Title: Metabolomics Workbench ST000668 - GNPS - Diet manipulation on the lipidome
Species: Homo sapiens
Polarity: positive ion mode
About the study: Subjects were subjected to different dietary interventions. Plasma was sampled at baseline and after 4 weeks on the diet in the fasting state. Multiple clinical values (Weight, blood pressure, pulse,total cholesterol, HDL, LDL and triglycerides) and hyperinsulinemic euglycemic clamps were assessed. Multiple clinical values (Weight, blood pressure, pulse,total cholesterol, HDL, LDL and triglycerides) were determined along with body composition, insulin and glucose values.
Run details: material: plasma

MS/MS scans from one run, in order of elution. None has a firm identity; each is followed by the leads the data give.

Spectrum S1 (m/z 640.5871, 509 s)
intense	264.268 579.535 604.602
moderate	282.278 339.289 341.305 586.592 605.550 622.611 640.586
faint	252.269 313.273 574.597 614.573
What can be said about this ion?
Ion formula C39H78NO5+; adduct and structure open. Class: Glycerolipids. (p = 1.00).
Peak assignments: m/z 252.269 C17H34N+; m/z 264.268 C18H34N+; m/z 282.278 C18H36NO+; m/z 339.289 C21H39O3+; m/z 341.305 C21H41O3+; m/z 579.535 C37H71O4+ (C2H7NO lost); m/z 605.550 C39H73O4+ (H2O + NH3 lost); m/z 640.586 precursor

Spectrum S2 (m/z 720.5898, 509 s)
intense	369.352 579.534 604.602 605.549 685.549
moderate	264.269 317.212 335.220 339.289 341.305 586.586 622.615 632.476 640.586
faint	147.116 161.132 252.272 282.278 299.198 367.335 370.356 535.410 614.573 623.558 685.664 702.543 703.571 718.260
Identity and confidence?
Ion formula probably C45H79NNaO4+. Another ion of the same compound would help confirm this. (p = 0.85).
Peak assignments: m/z 264.269 C18H34N+; m/z 282.278 C18H36NO+; m/z 317.212 C20H29O3+; m/z 339.289 C21H39O3+; m/z 341.305 C21H41O3+; m/z 369.352 C27H45+; m/z 535.410 C34H56NaO3+

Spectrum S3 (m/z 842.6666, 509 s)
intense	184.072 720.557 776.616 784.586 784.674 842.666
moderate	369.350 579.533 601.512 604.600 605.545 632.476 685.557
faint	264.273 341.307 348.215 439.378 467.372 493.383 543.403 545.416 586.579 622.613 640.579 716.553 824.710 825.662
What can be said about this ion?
Ion formula probably C48H93NO8P+. This scan alone may not settle the call. (p = 0.80).
Peak assignments: m/z 184.072 C5H15NO4P+; m/z 369.350 C27H45+; m/z 439.378 C27H51O4+; m/z 543.403 C27H60O8P+; m/z 579.533 C37H71O4+; m/z 604.600 C40H78NO2+; m/z 640.579 C39H79NO3P+; m/z 776.616 C43H87NO8P+ (C5H6 lost); m/z 784.586 C44H83NO8P+ (C4H10 lost); m/z 842.666 precursor

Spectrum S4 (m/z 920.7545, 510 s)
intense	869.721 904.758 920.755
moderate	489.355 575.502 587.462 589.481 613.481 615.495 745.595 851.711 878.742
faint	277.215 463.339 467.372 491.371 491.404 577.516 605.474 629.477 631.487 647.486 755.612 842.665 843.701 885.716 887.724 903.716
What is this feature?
Ion formula probably C55H102NO9+.

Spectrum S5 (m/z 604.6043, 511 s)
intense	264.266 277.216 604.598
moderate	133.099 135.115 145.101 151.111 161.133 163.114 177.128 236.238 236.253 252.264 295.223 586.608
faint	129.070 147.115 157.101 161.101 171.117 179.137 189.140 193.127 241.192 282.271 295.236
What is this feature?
Ion formula C40H78NO2+; adduct and structure open. This scan alone may not settle the call. (p = 0.91).
Peak assignments: m/z 145.101 C11H13+; m/z 151.111 C10H15O+; m/z 157.101 C12H13+; m/z 161.133 C12H17+; m/z 171.117 C13H15+; m/z 177.128 C12H17O+; m/z 236.238 C16H30N+; m/z 264.266 C18H34N+; m/z 277.216 C18H29O2+; m/z 604.598 precursor

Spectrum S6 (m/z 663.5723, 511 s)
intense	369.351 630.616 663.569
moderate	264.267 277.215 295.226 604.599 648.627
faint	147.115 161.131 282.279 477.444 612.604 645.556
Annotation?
Likely formula C45H74O3 ([M+H]+, ion C45H75O3+). Class: Steroids and steroid derivatives. (p = 0.95).
Peak assignments: m/z 277.215 C18H29O2+; m/z 295.226 C18H31O3+; m/z 369.351 C27H45+; m/z 663.569 precursor
Candidates for C45H74O3 [M+H]+, with the chance of each: CCCCCc1oc(CCCCCCC(=O)OC2CCC3(C)C(=CCC4C3CCC3(C)C(C(C)CCCC(C)C)CCC43)C2)c(C)c1C 0.14; not listed 0.86

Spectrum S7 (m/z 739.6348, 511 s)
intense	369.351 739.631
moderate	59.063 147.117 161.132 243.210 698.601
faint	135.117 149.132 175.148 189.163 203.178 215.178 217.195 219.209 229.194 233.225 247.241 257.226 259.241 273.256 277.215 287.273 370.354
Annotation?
Ion formula probably C47H83N2O4+. Another ion of the same compound would help confirm this. (p = 0.61).
Peak assignments: m/z 147.117 C11H15+; m/z 161.132 C12H17+; m/z 175.148 C13H19+; m/z 243.210 C18H27+; m/z 259.241 C19H31+; m/z 287.273 C21H35+; m/z 369.351 C27H45+; m/z 739.631 precursor

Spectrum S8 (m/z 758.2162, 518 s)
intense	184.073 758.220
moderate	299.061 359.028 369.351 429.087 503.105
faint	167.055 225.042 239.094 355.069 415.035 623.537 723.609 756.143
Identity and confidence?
Likely siloxane background ion. (p = 0.95)

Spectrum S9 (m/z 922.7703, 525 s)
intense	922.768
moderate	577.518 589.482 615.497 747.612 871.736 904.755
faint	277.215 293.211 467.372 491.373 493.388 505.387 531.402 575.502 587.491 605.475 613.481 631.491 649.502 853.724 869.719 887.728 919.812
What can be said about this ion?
Ion formula probably C55H104NO9+. (p = 0.58).
Peak assignments: m/z 277.215 C18H29O2+; m/z 293.211 C18H29O3+; m/z 467.372 C28H51O5+; m/z 491.373 C30H51O5+; m/z 493.388 C30H53O5+; m/z 505.387 C31H53O5+; m/z 575.502 C37H67O4+; m/z 577.518 C37H69O4+; m/z 589.482 C37H65O5+; m/z 605.475 C37H65O6+; m/z 649.502 C39H69O7+; m/z 747.612 C46H83O7+; m/z 869.719 C55H97O7+ (2 H2O + NH3 lost); m/z 887.728 C55H99O8+ (H2O + NH3 lost); m/z 904.755 C55H102NO8+ (H2O lost); m/z 922.768 precursor

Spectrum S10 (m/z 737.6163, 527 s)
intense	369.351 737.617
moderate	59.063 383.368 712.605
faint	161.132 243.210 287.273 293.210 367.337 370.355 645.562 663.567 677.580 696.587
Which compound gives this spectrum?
Ion formula probably C47H81N2O4+. Another ion of the same compound would help confirm this. (p = 0.89).
Peak assignments: m/z 293.210 C18H29O3+; m/z 369.351 C27H45+; m/z 383.368 C28H47+; m/z 737.617 precursor

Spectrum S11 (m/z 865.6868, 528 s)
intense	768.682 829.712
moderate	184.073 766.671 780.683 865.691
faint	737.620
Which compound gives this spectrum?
Ion formula probably C53H94NaO7+. Another ion of the same compound would help confirm this.

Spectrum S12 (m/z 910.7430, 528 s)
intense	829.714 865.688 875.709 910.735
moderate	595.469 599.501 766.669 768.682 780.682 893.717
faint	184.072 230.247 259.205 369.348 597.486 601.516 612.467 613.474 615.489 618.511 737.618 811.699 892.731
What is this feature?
Mass differences fit NH3 to 893.717, H2O + NH3 to 875.709, C2H7N to 865.688.

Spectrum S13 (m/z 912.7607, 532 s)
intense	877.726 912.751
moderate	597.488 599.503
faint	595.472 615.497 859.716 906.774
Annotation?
Mass differences fit H2O + NH3 to 877.726. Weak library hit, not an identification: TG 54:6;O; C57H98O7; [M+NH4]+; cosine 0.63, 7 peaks.

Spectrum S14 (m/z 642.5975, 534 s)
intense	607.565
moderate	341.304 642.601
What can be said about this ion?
Ion formula probably C39H80NO5+.
Peak assignments: m/z 341.304 C21H41O3+; m/z 607.565 C39H75O4+ (H2O + NH3 lost); m/z 642.601 precursor

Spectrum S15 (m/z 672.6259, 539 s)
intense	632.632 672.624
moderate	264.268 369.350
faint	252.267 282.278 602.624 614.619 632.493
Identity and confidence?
Likely formula C42H83NO3 ([M+Na]+, ion C42H83NNaO3+). Class: Sphingolipids. (p = 0.95).
Peak assignments: m/z 264.268 C18H34N+; m/z 282.278 C18H36NO+; m/z 672.624 precursor

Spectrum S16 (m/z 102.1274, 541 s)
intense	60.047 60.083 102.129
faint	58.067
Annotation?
Ion formula probably C6H16N+. Some main peaks are unassigned, so the spectrum may be mixed.

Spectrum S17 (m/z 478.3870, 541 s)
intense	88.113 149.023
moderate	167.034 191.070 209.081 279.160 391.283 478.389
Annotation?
Ion formula probably C29H52NO4+. (p = 0.83).
Peak assignments: m/z 149.023 C8H5O3+; m/z 167.034 C8H7O4+; m/z 191.070 C11H11O3+; m/z 209.081 C11H13O4+; m/z 279.160 C16H23O4+; m/z 391.283 C24H39O4+ (C5H13N lost); m/z 478.389 precursor

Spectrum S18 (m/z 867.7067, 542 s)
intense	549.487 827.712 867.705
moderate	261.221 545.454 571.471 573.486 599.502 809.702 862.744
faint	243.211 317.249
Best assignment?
Likely formula C53H96O7 ([M+Na]+, ion C53H96NaO7+). Another ion of the same compound would help confirm this. (p = 0.86).
Peak assignments: m/z 261.221 C18H29O+; m/z 867.705 precursor

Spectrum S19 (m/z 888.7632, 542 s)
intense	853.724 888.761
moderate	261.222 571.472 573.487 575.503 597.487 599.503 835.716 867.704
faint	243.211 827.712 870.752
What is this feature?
Likely formula C55H98O7 ([M+NH4]+, ion C55H102NO7+). Class: Glycerolipids. (p = 0.98).
Peak assignments: m/z 261.222 C18H29O+; m/z 571.472 C37H63O4+; m/z 573.487 C37H65O4+; m/z 575.503 C37H67O4+; m/z 599.503 C39H67O4+; m/z 827.712 C53H95O6+ (C2H7NO lost); m/z 835.716 C55H95O5+ (2 H2O + NH3 lost); m/z 853.724 C55H97O6+ (H2O + NH3 lost); m/z 888.761 precursor
